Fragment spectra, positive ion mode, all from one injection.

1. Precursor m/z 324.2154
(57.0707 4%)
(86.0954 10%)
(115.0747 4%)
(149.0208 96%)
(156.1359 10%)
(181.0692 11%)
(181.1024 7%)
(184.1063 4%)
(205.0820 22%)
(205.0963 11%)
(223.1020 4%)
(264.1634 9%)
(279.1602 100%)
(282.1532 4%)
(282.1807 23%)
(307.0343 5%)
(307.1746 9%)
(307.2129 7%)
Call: Ion formula probably C18H30NO4+. This scan alone may not settle the call. RT = 4.2 min

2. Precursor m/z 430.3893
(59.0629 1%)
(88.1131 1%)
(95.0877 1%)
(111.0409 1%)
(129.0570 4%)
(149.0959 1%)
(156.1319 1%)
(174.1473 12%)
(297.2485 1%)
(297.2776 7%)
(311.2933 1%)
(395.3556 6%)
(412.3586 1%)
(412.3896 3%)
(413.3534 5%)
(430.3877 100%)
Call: The ion is C25H52NO4+. This scan alone may not settle the call. RT = 4.3 min

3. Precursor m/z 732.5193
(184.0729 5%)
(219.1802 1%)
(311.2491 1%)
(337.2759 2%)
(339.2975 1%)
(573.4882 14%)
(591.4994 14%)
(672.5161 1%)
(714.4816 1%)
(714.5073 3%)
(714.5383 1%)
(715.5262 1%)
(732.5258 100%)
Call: Neutral losses: H2O to 714.5073, C2H8NO4P to 591.4994. No formula scored well. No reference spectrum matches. RT = 4.5 min

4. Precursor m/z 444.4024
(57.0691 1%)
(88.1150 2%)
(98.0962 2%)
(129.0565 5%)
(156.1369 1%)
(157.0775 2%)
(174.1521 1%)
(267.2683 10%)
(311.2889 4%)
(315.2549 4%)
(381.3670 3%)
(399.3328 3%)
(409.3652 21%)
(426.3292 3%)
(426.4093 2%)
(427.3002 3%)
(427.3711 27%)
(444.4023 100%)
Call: Neutral losses: H2O + NH3 to 409.3652. By mass alone: 98.0962 C6H12N+. No formula scored well. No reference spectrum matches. RT = 4.6 min

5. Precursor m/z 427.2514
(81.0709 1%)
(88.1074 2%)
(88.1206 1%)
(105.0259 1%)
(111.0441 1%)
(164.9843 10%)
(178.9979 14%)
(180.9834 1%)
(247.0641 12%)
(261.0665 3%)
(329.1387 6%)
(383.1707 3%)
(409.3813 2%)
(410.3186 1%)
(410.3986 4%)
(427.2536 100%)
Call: By mass alone: 111.0441 C6H7O2+. Formula candidates: C23H39O5S+, score 0.12. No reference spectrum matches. RT = 4.6 min

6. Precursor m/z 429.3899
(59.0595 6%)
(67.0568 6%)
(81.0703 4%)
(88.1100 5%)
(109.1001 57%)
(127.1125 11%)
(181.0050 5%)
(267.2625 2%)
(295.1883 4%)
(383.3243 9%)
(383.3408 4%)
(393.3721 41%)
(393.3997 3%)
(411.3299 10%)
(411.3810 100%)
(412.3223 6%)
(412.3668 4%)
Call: By mass alone: 127.1125 C8H15O+, 59.0595 C2H7N2+. No formula scored well. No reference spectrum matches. RT = 4.6 min

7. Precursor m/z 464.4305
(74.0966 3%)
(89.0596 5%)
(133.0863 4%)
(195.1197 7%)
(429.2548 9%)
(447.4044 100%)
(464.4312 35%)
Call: [M+NH4]+ of C26H54O5; a weak lead is 2-[2-[2-(2-octadecoxyethoxy)ethoxy]ethoxy]ethanol, CCCCCCCCCCCCCCCCCCOCCOCCOCCOCCO or something close to it. Class: Organooxygen compounds. RT = 4.6 min.
Chance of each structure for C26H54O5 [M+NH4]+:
2-[2-[2-(2-octadecoxyethoxy)ethoxy]ethoxy]ethanol, CCCCCCCCCCCCCCCCCCOCCOCCOCCOCCO, p=55%
2-[2-(2-methoxy-3-octadecoxypropoxy)ethoxy]ethanol, CCCCCCCCCCCCCCCCCCOCC(COCCOCCO)OC, p=5%
none of these, p=40%
Assigned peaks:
447.4044 C26H55O5+ loss of NH3
464.4312 precursor

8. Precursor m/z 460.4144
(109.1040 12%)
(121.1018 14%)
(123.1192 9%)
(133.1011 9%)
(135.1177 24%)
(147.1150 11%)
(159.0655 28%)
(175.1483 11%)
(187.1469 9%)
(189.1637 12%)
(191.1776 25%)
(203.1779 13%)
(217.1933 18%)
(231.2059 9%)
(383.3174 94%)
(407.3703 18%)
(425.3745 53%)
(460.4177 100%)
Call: By mass alone: 133.1011 C10H13+, 121.1018 C9H13+. No formula scored well. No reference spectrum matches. RT = 4.7 min

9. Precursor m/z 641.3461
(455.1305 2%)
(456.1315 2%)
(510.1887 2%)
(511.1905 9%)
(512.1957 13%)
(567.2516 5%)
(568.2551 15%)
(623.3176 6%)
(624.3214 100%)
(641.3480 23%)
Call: No formula scored well. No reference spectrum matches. RT = 4.7 min

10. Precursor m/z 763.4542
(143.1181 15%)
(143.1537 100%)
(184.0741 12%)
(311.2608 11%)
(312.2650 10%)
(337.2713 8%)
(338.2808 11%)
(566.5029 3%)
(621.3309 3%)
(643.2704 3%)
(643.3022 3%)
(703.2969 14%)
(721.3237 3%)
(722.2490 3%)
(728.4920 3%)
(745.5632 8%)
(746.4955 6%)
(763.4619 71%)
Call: By mass alone: 143.1537 C8H19N2+, 143.1181 C7H15N2O+. No formula scored well. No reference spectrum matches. RT = 4.8 min

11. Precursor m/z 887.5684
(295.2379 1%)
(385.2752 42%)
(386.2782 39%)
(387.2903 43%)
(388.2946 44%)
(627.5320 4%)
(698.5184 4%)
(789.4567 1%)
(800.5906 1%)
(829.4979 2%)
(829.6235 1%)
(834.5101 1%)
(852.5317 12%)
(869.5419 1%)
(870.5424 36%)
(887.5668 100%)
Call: Ion formula probably C50H81NO10P+. RT = 5.0 min

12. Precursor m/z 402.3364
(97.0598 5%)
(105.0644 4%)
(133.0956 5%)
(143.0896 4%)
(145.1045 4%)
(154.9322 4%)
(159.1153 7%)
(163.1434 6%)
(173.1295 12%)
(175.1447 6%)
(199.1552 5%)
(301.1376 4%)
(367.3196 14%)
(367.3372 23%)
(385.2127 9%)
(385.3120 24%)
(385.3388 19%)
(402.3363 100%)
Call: By mass alone: 163.1434 C7H19N2O2+. No formula scored well. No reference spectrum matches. RT = 5.0 min

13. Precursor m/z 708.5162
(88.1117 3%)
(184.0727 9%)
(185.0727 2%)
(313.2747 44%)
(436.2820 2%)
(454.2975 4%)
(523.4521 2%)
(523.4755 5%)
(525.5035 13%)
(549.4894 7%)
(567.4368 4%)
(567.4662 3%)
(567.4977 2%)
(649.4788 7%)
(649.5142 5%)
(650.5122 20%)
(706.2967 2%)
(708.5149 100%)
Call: Ion C37H75NO9P+, likely [M+H]+ of C37H74NO9P; structure open. RT = 5.2 min.
Assigned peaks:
88.1117 C5H14N+
184.0727 C5H15NO4P+
313.2747 C19H37O3+
436.2820 C21H43NO6P+
523.4521 C36H59O2+
523.4755 C36H61NO+•
549.4894 C35H65O4+
567.4368 C30H64O7P+
567.4977 C35H67O5+
649.4788 C35H70O8P+ loss of C2H5NO
649.5142 C36H74O7P+ loss of CHNO2
650.5122 C35H73NO7P+ loss of C2H2O2
708.5149 precursor

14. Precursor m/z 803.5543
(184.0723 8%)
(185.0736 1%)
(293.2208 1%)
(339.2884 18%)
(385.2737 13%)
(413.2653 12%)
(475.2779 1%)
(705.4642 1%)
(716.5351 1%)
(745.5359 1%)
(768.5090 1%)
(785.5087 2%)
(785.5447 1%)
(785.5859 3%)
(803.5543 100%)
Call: Ion C42H80N2O10P+, likely [M+NH4]+ of C42H76NO10P; structure open. RT = 5.2 min.
Assigned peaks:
184.0723 C5H15NO4P+
339.2884 C21H39O3+
385.2737 C25H37O3+
785.5447 C42H78N2O9P+ loss of H2O
803.5543 precursor

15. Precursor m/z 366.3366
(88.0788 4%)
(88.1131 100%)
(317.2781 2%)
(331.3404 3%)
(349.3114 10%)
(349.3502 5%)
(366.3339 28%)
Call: The ion is C23H44NO2+. This scan alone may not settle the call. RT = 5.4 min

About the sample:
Species: Homo sapiens
Time: 24 h
Genotype: GCKR wild-type overexpression
Medium: delipidated serum DMEM
Strain: HuH-7 Lok
Material: cultured hepatoma cells
Treatment: oleic acid 200 uM
Method: positive mode QTOF lipidomics
Title: Metabolomics Workbench ST000678 - GNPS - Functional genomics study on Non Alcoholic fatty liver disease (NAFLD)
Keywords: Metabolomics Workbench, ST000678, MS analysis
